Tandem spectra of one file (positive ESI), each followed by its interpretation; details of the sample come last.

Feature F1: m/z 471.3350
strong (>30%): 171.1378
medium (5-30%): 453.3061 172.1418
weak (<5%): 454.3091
Fragments with one fitting formula: 171.1378 C10H19O2+. Ranked ion formulas (unconfirmed): C24H47N4O3S+ 0.25. Retention time: 4.9 min.

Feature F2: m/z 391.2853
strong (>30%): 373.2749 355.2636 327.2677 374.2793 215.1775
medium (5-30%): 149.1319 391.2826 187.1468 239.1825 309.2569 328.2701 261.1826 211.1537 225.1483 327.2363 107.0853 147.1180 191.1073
Ion formula probably C24H39O4+. Retention time: 4.8 min.

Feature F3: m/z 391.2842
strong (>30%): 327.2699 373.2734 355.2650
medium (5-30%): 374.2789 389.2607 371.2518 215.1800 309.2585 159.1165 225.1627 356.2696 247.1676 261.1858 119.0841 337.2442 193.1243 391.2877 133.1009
Composition C24H39O4+; not identified further. This scan alone may not settle the call. Retention time: 4.8 min.

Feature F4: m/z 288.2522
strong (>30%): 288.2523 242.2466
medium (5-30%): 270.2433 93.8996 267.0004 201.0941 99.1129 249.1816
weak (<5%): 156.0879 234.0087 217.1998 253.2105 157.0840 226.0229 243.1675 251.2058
Composition C16H34NO3+; not identified further. This scan alone may not settle the call. Retention time: 4.7 min.

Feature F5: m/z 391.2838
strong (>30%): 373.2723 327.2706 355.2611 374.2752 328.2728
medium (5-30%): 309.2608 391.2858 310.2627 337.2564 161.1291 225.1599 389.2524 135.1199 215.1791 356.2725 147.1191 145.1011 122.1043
Composition C24H39O4+; not identified further. This scan alone may not settle the call. Retention time: 4.8 min.

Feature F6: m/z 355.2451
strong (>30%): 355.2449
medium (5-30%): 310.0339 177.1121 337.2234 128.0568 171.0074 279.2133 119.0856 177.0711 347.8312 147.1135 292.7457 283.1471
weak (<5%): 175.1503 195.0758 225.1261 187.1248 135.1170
Ion formula probably C18H36NaO5+. This ion alone may not settle the call. Retention time: 4.7 min.

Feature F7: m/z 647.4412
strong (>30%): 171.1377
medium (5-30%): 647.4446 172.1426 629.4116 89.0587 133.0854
Fragments with one fitting formula: 171.1377 C10H19O2+, 133.0854 C6H13O3+. Retention time: 5.0 min.

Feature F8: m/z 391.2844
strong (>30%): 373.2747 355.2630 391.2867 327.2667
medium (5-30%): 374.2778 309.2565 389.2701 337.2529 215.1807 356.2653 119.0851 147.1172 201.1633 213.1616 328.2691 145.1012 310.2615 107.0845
Composition C24H39O4+; not identified further. This scan alone may not settle the call. Retention time: 4.9 min.

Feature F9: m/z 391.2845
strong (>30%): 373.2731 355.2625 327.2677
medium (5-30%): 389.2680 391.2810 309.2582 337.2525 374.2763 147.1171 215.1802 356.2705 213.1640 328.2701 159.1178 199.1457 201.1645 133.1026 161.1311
[M+H]+ of C24H38O4; best candidate, uncertain: 12-Ketolithocholic acid, CC(CCC(=O)O)C1CCC2C3CCC4CC(O)CCC4(C)C3CC(=O)C12C. Retention time: 4.9 min.
Structure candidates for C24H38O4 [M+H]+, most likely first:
12-Ketolithocholic acid, CC(CCC(=O)O)C1CCC2C3CCC4CC(O)CCC4(C)C3CC(=O)C12C 0.58
CC(CCC(=O)O)C1CCC2C3CCC4CCCCC4(C)C3C(=O)C(O)C12C 0.07
3beta-Hydroxy-11-oxo-5beta-cholan-24-oic Acid, CC(CCC(=O)O)C1CCC2C3CCC4CC(O)CCC4(C)C3C(=O)CC12C 0.04
3a,7k-chenodeoxy-cholic-acid, CC(CCC(=O)O)C1CCC2C3C(=O)CC4CC(O)CCC4(C)C3CCC12C 0.04
7beta-Hydroxy-12-oxo-5beta-cholan-24-oic Acid, CC(CCC(=O)O)C1CCC2C3C(O)CC4CCCCC4(C)C3CC(=O)C12C 0.04
other 0.23
Assigned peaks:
147.1171: C11H15+
161.1311: C12H17+
213.1640: C16H21+
327.2677: C23H35O+ (loss of CH2O2 + H2O)
337.2525: C24H33O+ (loss of 3 H2O)
355.2625: C24H35O2+ (loss of 2 H2O)
356.2705: C24H36O2+•
373.2731: C24H37O3+ (loss of H2O)
391.2810: precursor

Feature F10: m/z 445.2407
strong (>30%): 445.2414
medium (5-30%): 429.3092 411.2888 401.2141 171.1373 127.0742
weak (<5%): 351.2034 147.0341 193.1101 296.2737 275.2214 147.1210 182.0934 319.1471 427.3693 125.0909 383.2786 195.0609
Composition C20H38NaO9+; not identified further. This scan alone may not settle the call. Retention time: 4.9 min.

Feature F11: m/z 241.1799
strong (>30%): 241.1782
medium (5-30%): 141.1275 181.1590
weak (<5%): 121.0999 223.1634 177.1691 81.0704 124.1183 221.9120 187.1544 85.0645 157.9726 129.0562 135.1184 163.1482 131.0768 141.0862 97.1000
Ion formula probably C14H25O3+. Retention time: 4.8 min.
Structure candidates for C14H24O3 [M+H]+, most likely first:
4-(3-hydroxy-2,3-dimethylcyclopentyl)pent-4-enyl acetate, C=C(CCCOC(C)=O)C1CCC(C)(O)C1C 0.10
other 0.90
Assigned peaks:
81.0704: C6H9+
85.0645: C5H9O+
97.1000: C7H13+
121.0999: C9H13+
141.1275: C9H17O+
163.1482: C12H19+ (loss of C2H6O3)
181.1590: C12H21O+ (loss of C2H4O2)
241.1782: precursor

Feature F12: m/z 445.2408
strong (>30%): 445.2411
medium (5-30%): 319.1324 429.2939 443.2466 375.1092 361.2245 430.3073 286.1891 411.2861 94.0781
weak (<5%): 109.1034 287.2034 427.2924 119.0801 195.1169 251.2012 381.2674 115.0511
Composition C20H38NaO9+; not identified further. This scan alone may not settle the call. Retention time: 4.9 min.

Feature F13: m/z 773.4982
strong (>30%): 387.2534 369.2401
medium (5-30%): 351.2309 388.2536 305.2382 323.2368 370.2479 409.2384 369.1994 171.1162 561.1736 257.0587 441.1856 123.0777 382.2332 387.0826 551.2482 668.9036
Ion formula probably C48H69O8+. Retention time: 4.7 min.

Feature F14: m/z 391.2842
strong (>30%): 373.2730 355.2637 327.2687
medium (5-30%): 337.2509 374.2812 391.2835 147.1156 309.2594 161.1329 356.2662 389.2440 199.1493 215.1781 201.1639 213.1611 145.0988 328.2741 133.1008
[M+H]+ of C24H38O4; best candidate, uncertain: 12-Ketolithocholic acid, CC(CCC(=O)O)C1CCC2C3CCC4CC(O)CCC4(C)C3CC(=O)C12C. Retention time: 4.9 min.

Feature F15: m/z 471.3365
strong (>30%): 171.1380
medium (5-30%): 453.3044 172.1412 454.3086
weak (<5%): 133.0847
Fragments with one fitting formula: 171.1380 C10H19O2+. Ranked ion formulas (unconfirmed): C24H47N4O3S+ 0.47. Retention time: 4.9 min.

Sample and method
Organism or sample type: Homo sapiens
Mass spectrometer: maXis
Study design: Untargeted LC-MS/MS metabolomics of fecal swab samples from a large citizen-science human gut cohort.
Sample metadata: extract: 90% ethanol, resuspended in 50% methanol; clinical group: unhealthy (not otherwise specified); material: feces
Title: AmericanGut3K dataset
Repository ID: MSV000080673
